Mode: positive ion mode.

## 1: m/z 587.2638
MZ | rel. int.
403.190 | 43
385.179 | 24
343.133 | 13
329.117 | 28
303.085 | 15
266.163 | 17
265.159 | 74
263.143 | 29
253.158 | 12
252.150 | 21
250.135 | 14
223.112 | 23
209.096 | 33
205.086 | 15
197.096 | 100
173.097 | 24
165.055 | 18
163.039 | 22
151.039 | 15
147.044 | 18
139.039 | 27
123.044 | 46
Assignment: Low-mass fragments fit 139.039 C7H7O3+, 123.044 C7H7O2+. RT 327 s.

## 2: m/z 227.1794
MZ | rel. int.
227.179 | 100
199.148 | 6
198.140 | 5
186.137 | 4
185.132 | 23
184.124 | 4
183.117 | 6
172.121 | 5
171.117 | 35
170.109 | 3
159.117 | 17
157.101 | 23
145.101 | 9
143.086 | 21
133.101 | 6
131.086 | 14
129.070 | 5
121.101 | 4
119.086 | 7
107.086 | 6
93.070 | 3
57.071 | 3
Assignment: Low-mass fragments fit 171.117 C13H15+, 159.117 C12H15+, 157.101 C12H13+, 145.101 C11H13+, 143.086 C11H11+, 133.101 C10H13+, 131.086 C10H11+, 129.070 C10H9+, 119.086 C9H11+, 107.086 C8H11+, 93.070 C7H9+. RT 327 s.

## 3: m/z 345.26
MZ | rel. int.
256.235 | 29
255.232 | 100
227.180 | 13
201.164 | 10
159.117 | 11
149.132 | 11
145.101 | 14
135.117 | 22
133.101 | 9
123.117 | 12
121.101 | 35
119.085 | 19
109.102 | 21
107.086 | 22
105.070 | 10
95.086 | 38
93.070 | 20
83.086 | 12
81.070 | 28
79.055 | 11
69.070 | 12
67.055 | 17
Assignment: Low-mass fragments fit 159.117 C12H15+, 149.132 C11H17+, 145.101 C11H13+, 135.117 C10H15+, 133.101 C10H13+, 123.117 C9H15+, 119.085 C9H11+, 109.102 C8H13+, 107.086 C8H11+, 105.070 C8H9+, 95.086 C7H11+, 93.070 C7H9+, 83.086 C6H11+, 81.070 C6H9+, 79.055 C6H7+, 69.070 C5H9+, 67.055 C5H7+. RT 328 s.

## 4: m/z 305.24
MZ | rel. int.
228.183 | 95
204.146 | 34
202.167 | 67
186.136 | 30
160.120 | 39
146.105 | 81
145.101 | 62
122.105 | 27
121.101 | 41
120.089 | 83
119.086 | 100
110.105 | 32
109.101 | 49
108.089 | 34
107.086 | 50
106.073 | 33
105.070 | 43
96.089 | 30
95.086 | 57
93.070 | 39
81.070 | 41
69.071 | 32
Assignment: Low-mass fragments fit 105.070 C8H9+, 95.086 C7H11+, 93.070 C7H9+, 81.070 C6H9+. RT 328 s.

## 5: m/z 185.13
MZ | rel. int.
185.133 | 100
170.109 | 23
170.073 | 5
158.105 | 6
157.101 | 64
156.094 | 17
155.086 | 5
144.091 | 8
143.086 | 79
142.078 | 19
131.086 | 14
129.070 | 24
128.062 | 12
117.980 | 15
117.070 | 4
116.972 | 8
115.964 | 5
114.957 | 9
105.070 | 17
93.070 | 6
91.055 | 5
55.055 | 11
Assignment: Low-mass fragments fit 105.070 C8H9+, 93.070 C7H9+, 91.055 C7H7+. RT 333 s.

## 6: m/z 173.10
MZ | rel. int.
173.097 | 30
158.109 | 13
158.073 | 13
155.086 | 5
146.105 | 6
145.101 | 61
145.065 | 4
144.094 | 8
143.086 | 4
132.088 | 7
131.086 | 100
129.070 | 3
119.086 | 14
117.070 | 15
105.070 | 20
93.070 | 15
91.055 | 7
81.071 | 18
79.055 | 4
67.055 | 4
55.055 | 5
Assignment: Low-mass fragments fit 81.071 C6H9+. RT 334 s.

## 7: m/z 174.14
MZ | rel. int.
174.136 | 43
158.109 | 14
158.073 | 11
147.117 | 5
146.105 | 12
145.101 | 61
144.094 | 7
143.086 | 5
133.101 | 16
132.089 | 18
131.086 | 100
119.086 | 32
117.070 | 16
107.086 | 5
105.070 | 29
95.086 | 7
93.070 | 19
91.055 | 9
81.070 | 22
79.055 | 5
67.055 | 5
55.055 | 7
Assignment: Low-mass fragments fit 147.117 C11H15+, 145.101 C11H13+, 133.101 C10H13+, 131.086 C10H11+, 119.086 C9H11+, 117.070 C9H9+, 107.086 C8H11+, 105.070 C8H9+, 95.086 C7H11+. RT 334 s.

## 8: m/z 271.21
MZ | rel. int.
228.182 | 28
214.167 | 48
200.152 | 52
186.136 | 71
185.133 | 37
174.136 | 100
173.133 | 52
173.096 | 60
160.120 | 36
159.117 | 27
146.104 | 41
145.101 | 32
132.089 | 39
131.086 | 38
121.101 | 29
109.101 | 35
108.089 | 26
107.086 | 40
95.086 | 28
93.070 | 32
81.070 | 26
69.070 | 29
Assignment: Low-mass fragments fit 109.101 C8H13+, 95.086 C7H11+, 81.070 C6H9+, 69.070 C5H9+. RT 334 s.

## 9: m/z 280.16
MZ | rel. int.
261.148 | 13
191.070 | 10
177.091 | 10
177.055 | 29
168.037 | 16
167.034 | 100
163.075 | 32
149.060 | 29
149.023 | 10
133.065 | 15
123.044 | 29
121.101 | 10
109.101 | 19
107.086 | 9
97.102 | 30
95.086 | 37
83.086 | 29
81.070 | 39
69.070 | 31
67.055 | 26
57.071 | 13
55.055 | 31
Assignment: Low-mass fragments fit 97.102 C7H13+, 83.086 C6H11+, 81.070 C6H9+, 69.070 C5H9+. RT 351 s.

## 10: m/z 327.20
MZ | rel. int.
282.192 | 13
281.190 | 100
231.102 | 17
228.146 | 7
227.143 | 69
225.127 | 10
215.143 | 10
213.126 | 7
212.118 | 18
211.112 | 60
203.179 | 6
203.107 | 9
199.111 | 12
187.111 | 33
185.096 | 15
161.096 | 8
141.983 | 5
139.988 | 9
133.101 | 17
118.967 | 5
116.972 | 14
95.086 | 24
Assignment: Low-mass fragments fit 133.101 C10H13+, 95.086 C7H11+. RT 355 s.

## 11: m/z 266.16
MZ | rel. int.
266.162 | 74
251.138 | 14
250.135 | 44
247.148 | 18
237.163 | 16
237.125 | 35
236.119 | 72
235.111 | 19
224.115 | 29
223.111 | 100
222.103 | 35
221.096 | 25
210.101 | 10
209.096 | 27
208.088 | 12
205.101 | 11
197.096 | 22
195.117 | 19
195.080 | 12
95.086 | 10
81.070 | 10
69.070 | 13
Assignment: Low-mass fragments fit 69.070 C5H9+. RT 366 s.

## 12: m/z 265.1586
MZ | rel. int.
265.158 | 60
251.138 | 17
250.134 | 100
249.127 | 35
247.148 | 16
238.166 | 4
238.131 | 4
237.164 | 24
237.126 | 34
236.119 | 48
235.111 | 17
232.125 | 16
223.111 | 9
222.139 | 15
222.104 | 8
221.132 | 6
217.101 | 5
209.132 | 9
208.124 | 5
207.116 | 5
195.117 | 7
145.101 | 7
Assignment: Low-mass fragments fit 145.101 C11H13+. RT 372 s.

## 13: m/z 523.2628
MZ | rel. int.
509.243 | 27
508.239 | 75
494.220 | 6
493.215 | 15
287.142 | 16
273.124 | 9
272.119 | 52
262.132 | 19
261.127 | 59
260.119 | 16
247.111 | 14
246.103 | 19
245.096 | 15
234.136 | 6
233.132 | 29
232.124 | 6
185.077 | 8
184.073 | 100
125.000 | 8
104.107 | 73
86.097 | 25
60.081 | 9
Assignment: Low-mass fragments fit 104.107 C5H14NO+, 86.097 C5H12N+. RT 375 s.

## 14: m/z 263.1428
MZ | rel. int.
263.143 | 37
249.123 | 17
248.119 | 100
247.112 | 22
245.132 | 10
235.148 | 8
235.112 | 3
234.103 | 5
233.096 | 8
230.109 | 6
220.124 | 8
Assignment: No annotation. RT 376 s.

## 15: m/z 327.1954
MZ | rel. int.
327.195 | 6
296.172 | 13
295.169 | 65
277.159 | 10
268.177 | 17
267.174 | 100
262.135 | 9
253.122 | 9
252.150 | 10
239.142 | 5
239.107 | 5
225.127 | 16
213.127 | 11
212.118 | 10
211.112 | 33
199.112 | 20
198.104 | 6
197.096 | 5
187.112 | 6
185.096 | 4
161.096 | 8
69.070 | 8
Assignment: Low-mass fragments fit 161.096 C11H13O+, 69.070 C5H9+. RT 383 s.

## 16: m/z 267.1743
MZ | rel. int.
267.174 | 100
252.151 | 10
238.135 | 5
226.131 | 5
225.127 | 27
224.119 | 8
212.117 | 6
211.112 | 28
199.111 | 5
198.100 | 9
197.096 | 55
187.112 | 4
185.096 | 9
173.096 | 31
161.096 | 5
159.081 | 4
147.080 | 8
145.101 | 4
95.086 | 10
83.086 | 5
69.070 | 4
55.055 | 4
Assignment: Low-mass fragments fit 173.096 C12H13O+, 147.080 C10H11O+, 145.101 C11H13+, 95.086 C7H11+, 83.086 C6H11+, 69.070 C5H9+. RT 383 s.

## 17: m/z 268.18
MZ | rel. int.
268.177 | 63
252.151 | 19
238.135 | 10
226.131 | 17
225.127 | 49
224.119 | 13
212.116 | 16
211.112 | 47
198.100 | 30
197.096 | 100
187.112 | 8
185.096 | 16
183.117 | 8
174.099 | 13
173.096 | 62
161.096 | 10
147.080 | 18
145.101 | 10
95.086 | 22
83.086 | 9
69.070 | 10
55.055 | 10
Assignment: Low-mass fragments fit 145.101 C11H13+, 95.086 C7H11+, 83.086 C6H11+, 69.070 C5H9+. RT 383 s.

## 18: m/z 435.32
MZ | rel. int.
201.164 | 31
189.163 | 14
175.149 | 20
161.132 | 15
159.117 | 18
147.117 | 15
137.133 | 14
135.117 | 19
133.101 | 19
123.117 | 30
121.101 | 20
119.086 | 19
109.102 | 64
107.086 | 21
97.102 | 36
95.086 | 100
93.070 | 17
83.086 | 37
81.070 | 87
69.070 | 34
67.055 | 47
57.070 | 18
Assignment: Low-mass fragments fit 161.132 C12H17+, 147.117 C11H15+, 137.133 C10H17+, 135.117 C10H15+, 133.101 C10H13+, 123.117 C9H15+, 119.086 C9H11+, 109.102 C8H13+, 107.086 C8H11+, 97.102 C7H13+, 95.086 C7H11+, 93.070 C7H9+, 83.086 C6H11+, 81.070 C6H9+, 69.070 C5H9+, 67.055 C5H7+, 57.070 C4H9+. RT 386 s.

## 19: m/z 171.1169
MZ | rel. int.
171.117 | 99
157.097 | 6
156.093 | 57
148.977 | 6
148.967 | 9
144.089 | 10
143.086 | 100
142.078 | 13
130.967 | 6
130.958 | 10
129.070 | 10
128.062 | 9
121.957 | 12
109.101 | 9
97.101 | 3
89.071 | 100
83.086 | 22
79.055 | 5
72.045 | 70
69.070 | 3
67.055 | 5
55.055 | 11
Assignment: Low-mass fragments fit 143.086 C11H11+, 129.070 C10H9+, 83.086 C6H11+. RT 395 s.

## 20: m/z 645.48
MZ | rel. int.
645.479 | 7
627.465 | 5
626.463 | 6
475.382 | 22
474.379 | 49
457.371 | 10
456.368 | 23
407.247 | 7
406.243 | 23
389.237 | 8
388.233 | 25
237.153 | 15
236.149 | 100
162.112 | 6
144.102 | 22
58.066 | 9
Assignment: Low-mass fragments fit 162.112 C7H16NO3+, 144.102 C7H14NO2+. RT 413 s.

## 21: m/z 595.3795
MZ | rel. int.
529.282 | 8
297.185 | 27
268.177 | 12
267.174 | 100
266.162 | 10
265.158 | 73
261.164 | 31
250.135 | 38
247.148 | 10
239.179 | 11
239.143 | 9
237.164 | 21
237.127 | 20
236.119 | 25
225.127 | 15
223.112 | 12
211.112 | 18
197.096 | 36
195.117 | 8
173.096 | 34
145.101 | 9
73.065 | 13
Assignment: Low-mass fragments fit 173.096 C12H13O+, 145.101 C11H13+, 73.065 C4H9O+. RT 426 s.

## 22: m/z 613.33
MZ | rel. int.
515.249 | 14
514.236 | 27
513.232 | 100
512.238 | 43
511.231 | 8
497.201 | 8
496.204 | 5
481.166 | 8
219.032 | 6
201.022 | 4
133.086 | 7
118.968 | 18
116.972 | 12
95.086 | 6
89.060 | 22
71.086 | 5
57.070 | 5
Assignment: Low-mass fragments fit 133.086 C6H13O3+, 95.086 C7H11+, 89.060 C4H9O2+, 57.070 C4H9+. RT 429 s.

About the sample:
Organism or sample type: Euphorbiaceae
Acquired on: Q-Exactive Plus
Preparation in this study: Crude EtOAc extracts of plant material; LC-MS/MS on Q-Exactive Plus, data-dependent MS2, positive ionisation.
Extract: ethyl acetate
Material: plant crude extract
Method: Q-Exactive Plus, ddMS2, positive mode
Setting: New Caledonia
Title: New Caledonian Euphorbiaceae part2
